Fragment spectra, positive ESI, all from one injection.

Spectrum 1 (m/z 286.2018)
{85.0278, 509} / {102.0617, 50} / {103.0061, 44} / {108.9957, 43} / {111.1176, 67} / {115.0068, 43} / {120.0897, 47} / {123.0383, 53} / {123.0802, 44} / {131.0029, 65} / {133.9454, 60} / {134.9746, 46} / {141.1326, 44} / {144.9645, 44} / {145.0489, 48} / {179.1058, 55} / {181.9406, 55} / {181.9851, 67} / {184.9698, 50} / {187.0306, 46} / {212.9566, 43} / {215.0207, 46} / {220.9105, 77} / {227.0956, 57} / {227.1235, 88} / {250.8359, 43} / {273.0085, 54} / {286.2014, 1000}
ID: Best ion formula, uncertain: C15H28NO4+. It comes off at 3.8 min.

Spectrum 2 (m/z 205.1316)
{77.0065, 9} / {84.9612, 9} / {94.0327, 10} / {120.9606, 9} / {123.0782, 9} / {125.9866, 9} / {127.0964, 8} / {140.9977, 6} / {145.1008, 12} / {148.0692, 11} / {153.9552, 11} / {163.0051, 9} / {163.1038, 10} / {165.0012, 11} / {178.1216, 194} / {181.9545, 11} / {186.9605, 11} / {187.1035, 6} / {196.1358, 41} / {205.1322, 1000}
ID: Ion formula C10H18N2NaO+; adduct and structure open. A better scan would help confirm this. It comes off at 3.8 min.

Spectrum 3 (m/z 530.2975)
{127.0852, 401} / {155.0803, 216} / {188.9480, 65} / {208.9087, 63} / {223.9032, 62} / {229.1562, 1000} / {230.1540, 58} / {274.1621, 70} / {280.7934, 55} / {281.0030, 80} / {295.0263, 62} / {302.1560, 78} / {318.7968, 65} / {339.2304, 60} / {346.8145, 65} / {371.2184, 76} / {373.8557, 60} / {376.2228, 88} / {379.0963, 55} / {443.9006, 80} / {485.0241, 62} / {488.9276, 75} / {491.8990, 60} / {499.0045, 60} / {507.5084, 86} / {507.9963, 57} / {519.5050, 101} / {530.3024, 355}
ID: Best ion formula, uncertain: C27H40N5O6+. It comes off at 3.8 min.
Ranked candidates for C27H39N5O6 [M+H]+: CCC(C)C(NC(=O)C1CCCN1C(=O)C(Cc1ccccc1)NC(=O)C1CCCN1C(=O)CN)C(=O)O 31%; CC(C)CC(NC(=O)C1CCCN1C(=O)C(Cc1ccccc1)NC(=O)C1CCCN1C(=O)CN)C(=O)O 5%; something else 64%
Assigned peaks: 229.1562 C11H21N2O3+; 230.1540 C15H20NO+; 371.2184 C18H31N2O6+ (C9H9N3 lost); 376.2228 C20H30N3O4+ (C7H10N2O2 lost); 530.3024 precursor

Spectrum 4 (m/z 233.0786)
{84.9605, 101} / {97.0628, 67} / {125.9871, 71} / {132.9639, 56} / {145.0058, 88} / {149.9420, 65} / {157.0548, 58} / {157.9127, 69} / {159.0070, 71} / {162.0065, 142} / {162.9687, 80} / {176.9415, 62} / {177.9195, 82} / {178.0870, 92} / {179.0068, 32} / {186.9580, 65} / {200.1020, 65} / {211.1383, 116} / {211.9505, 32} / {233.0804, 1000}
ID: Best ion formula, uncertain: C11H14NaO4+. This ion alone may not settle the call. It comes off at 3.8 min.

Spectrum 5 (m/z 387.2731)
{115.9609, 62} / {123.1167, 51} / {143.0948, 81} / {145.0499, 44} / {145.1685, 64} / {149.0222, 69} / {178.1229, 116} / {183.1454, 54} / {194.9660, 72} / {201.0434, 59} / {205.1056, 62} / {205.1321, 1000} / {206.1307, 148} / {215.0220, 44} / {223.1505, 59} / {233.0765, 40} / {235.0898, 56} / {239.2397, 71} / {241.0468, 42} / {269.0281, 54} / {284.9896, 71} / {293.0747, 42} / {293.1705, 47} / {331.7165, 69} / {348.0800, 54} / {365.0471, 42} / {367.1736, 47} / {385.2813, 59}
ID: Ion formula C20H36N4NaO2+; adduct and structure open. A better scan would help confirm this. It comes off at 3.8 min.
Assigned peaks: 123.1167 C9H15+; 178.1229 C11H16NO+; 183.1454 C8H20N2NaO+; 205.1056 C8H14N4NaO+ (C12H22O lost); 206.1307 C13H18O2+•

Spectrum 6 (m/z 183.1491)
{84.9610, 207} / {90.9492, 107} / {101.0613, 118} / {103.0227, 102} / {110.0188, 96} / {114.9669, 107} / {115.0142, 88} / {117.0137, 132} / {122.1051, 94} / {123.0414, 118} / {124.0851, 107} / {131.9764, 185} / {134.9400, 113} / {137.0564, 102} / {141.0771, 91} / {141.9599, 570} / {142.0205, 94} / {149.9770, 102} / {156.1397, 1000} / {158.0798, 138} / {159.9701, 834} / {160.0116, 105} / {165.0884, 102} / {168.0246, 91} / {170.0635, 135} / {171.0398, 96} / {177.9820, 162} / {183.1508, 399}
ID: Best ion formula, uncertain: C10H19N2O+. Much of the strong signal is not assigned to this ion. It comes off at 3.9 min.

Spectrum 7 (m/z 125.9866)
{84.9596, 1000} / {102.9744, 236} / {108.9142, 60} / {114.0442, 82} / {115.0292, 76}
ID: Probably not a sample metabolite as such: calcium adduct ion, CaC3H4NO2+. A better scan would help confirm this. It comes off at 4.1 min.

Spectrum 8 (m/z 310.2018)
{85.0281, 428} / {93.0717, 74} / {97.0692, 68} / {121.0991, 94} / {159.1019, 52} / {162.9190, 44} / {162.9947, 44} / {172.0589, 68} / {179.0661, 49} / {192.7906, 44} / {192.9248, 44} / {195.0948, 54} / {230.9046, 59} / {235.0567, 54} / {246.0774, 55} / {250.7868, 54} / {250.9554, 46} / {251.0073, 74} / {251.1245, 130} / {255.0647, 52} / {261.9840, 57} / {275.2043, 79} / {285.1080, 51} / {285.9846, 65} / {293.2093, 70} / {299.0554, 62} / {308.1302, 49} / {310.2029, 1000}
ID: Ion formula C17H28NO4+; adduct and structure open. It comes off at 4.4 min.

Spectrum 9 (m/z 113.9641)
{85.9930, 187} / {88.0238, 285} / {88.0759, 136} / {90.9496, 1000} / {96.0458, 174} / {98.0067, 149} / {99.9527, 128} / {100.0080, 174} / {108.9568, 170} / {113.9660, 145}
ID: Probably not a sample metabolite as such: iron adduct ion, FeC2H4NO+. A better scan would help confirm this. It comes off at 4.5 min.

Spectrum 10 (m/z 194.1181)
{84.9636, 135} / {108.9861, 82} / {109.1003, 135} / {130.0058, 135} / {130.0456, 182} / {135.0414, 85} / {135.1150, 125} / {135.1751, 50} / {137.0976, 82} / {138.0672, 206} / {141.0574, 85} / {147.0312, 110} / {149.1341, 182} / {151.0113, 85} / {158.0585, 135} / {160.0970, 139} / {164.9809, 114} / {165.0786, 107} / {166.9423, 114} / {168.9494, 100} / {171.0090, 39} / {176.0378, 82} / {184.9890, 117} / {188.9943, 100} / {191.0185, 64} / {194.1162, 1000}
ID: Best ion formula, uncertain: C11H16NO2+. It comes off at 4.5 min.

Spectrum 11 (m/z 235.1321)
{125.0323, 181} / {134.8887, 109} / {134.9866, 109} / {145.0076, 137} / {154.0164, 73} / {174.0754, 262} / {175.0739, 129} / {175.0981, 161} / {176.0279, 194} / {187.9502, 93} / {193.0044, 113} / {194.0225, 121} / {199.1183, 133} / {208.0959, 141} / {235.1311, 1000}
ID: Best ion formula, uncertain: C12H20NaO3+. This ion alone may not settle the call. Much of the strong signal is not assigned to this ion. It comes off at 4.5 min.

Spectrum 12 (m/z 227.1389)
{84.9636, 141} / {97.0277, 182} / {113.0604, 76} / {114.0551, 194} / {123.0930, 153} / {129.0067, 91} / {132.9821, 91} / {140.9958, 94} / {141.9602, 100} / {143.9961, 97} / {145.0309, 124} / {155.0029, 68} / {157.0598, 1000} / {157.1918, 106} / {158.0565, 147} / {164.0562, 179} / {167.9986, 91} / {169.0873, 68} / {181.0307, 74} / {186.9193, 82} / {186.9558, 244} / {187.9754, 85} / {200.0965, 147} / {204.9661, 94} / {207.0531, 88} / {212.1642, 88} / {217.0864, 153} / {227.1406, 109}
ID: Likely formula C11H18N2O3 ([M+H]+, ion C11H19N2O3+). It comes off at 4.6 min.

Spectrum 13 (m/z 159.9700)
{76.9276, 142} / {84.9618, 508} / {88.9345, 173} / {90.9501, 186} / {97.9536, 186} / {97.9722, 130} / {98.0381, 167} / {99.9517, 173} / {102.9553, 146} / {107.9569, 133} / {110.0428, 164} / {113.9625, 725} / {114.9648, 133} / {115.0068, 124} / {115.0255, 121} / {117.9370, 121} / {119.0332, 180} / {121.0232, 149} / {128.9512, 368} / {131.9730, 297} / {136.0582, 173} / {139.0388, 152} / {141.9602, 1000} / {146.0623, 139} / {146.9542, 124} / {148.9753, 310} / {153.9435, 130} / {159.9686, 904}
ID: Best ion formula, uncertain: C4H2NO4S+. A better scan would help confirm this. Much of the strong signal is not assigned to this ion. It comes off at 4.6 min.

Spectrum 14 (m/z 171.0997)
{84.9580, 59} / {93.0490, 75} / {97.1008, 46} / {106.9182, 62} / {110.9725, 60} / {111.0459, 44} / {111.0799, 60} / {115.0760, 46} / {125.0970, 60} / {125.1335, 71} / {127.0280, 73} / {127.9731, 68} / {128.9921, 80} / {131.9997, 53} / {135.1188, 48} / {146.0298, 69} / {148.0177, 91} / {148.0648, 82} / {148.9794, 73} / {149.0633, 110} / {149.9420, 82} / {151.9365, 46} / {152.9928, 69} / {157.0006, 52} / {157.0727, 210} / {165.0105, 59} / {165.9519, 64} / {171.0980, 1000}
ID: By mass alone: 115.0760 C6H11O2+, 97.1008 C7H13+. It comes off at 4.7 min.

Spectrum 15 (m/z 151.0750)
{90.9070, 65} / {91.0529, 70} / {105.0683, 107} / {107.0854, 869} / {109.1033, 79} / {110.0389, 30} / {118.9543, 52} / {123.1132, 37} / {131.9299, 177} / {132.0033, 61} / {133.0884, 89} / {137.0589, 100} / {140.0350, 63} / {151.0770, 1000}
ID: Neutral losses: CO2 to 107.0854, CH2O2 to 105.0683. Tentative formulas, best first: C9H11O2+ (30% of fragment height). Under C9H11O2+: peaks explained: 137.0589 C8H9O2+, 107.0854 C8H11+. It comes off at 4.8 min.

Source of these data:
Organism: Homo sapiens
Acquired on: maXis 4G
Preparation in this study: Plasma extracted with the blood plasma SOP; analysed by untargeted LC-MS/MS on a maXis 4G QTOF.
Clinical group: healthy
Material: blood plasma
Study: Nobel twin study blood plasma
